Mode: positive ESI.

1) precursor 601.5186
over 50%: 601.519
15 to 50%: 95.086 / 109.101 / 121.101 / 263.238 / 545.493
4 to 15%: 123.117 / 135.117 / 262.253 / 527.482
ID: Best ion formula, uncertain: C39H69O4+. Confidence 0.85. RT 58.5 min.
Assigned peaks: 601.519: C39H69O4+ (precursor) | 545.493: C36H65O3+ | 527.482: C36H63O2+ | 263.238: C18H31O+ | 135.117: C10H15+ | 123.117: C9H15+ | 121.101: C9H13+ | 109.101: C8H13+ | 95.086: C7H11+

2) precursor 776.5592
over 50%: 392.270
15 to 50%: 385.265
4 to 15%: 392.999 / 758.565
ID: Composition C45H79NO7P+; not identified further. Class: Glycerophospholipids. This scan alone may not settle the call. Confidence 0.96. RT 57.4 min.

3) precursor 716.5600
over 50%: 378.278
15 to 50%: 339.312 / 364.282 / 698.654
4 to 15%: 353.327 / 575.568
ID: C40H79NO7P+; most likely C40H78NO7P as [M+H]+. No structure assigned. This scan alone may not settle the call. Confidence 0.93. RT 58.6 min.

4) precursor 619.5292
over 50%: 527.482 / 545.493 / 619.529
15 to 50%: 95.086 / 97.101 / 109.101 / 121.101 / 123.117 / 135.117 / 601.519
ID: C39H71O5+; most likely C39H70O5 as [M+H]+. No structure assigned. Confidence 0.85. RT 58.5 min.
Assigned peaks: 619.529: C39H71O5+ (precursor) | 601.519: C39H69O4+ | 545.493: C36H65O3+ | 527.482: C36H63O2+ | 135.117: C10H15+ | 123.117: C9H15+ | 121.101: C9H13+ | 109.101: C8H13+ | 97.101: C7H13+ | 95.086: C7H11+

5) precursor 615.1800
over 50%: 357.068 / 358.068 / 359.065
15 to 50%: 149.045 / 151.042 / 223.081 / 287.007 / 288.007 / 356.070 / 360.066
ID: Formula candidates: C27H32N2NaO13+ (score 0.10, explains 100%). RT 57.6 min.

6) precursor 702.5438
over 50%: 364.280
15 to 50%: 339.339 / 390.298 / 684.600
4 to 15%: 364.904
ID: Composition C39H77NO7P+; not identified further. This scan alone may not settle the call. RT 58.1 min.

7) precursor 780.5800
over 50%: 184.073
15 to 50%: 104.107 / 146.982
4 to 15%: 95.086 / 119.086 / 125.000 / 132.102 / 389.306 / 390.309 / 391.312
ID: By mass alone: 104.107 C5H14NO+, 95.086 C7H11+. RT 57.2 min.

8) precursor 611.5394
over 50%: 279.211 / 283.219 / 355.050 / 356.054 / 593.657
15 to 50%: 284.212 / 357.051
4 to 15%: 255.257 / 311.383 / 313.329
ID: Best ion formula, uncertain: C37H72NO5+. The selected precursor is its M+1 isotope peak. RT 56.9 min.

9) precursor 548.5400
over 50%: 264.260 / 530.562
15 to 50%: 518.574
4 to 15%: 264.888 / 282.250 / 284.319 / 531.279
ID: Composition C36H70NO2+; not identified further. This scan alone may not settle the call. Some main peaks are unassigned, so the spectrum may be mixed. RT 57.8 min.

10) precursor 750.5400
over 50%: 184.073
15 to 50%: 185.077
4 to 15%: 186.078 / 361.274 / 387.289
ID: Best ion formula, uncertain: C43H77NO7P+. This scan alone may not settle the call. Confidence 0.87. RT 56.6 min.
Assigned peaks: 387.289: C25H39O3+ | 361.274: C23H37O3+ | 184.073: C5H15NO4P+

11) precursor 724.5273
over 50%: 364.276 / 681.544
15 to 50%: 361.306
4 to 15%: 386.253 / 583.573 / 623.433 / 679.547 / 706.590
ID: Best ion formula, uncertain: C41H75NO7P+. This scan alone may not settle the call. Some main peaks are unassigned, so the spectrum may be mixed. RT 57.3 min.

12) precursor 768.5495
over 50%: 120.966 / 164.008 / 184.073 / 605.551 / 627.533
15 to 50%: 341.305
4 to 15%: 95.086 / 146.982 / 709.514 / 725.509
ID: Best ion formula, uncertain: C41H80NNaO8P+. This scan alone may not settle the call. Confidence 0.64. RT 58.5 min.
Assigned peaks: 725.509: C39H75NaO8P+ | 627.533: C39H72NaO4+ | 341.305: C21H41O3+ | 164.008: C2H8NNaO4P+ | 146.982: C2H5NaO4P+ | 95.086: C7H11+

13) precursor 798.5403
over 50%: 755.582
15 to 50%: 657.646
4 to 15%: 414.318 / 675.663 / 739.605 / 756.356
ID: Composition C45H78NNaO7P+; not identified further. This scan alone may not settle the call. Some main peaks are unassigned, so the spectrum may be mixed. RT 57.0 min.

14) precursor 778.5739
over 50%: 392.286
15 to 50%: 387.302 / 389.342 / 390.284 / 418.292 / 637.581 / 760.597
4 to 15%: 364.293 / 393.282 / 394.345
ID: Best ion formula, uncertain: C45H81NO7P+. Confidence 0.65. RT 57.8 min.
Assigned peaks: 394.345: C21H49NO3P+ | 393.282: C27H37O2+ | 389.342: C26H45O2+ | 387.302: C22H44O3P+

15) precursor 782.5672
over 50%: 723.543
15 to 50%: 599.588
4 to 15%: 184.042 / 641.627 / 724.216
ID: Best ion formula, uncertain: C42H82NNaO8P+. Some main peaks are unassigned, so the spectrum may be mixed. RT 56.7 min.

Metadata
Source: Mus musculus
Instrument: LTQ Orbitrap Velos
Preparation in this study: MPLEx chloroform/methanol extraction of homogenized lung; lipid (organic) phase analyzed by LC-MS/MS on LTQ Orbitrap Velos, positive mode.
This injection: method: lipidomics LC-MS/MS positive mode, LTQ Orbitrap Velos; material: lung; time: 4 days
Title: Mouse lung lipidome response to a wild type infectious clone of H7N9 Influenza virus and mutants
Keywords: omics, lipidomics, H7N9
